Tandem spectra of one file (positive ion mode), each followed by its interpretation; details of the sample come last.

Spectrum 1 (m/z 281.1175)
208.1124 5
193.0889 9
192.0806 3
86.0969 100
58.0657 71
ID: Small ions: 86.0969 C5H12N+, 58.0657 C3H8N+. Often a marker: 86.0969 (leucine or isoleucine immonium); isomers are possible. The spectrum may be mixed. Retention time: 0.7 min. Energy setting: 57.

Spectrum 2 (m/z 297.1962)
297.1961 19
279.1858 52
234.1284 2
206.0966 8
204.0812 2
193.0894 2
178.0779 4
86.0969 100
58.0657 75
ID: [M+H]+ of C19H24N2O; best candidate, uncertain: CN(C)CCCN1c2ccccc2CC(O)c2ccccc21. Retention time: 1.0 min. Energy setting: 57.
Candidates for C19H24N2O [M+H]+, with the chance of each: CN(C)CCCN1c2ccccc2CC(O)c2ccccc21 52% | Ditisan (base), CN(C)CCC[N+]1([O-])c2ccccc2CCc2ccccc21 5% | other 43%
Peak assignments: 58.0657 C3H8N+ | 86.0969 C5H12N+ | 279.1858 C19H23N2+ (loss of H2O) | 297.1961 precursor

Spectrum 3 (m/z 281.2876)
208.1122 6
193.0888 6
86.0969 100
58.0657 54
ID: Small ions: 58.0657 C3H8N+. Retention time: 0.8 min. Energy setting: 57.

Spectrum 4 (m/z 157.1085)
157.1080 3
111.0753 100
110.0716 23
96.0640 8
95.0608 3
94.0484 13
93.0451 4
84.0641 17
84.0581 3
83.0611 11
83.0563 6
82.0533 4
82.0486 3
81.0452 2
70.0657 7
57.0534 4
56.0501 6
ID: Reads as multiply charged ion. This ion alone may not settle the call. The spectrum may be mixed. Retention time: 2.9 min. Energy setting: 57.

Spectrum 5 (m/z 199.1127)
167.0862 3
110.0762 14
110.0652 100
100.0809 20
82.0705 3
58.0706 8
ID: Tentative composition C14H15O+. May be an in-source fragment. Much of the strong signal is not assigned to this ion. Retention time: 0.4 min. Energy setting: 57.

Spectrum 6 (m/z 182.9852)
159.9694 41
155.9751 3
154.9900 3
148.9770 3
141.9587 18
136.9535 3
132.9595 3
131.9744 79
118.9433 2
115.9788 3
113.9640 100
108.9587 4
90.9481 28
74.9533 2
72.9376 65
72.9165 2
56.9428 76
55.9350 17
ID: Reads as inorganic or metal-containing ion. Retention time: 3.8 min. Energy setting: 57.

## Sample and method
Instrument: Thermo Q Exactive HF hybrid Orbitrap
Preparation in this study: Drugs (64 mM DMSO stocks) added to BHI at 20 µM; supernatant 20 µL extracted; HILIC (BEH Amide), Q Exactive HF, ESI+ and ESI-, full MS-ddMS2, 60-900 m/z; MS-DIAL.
Material: bacterial growth medium
Medium: Brain Heart Infusion
Treatment: Imipraminehydrochloride
Dose: 20 µM
Run type: medium control
Title: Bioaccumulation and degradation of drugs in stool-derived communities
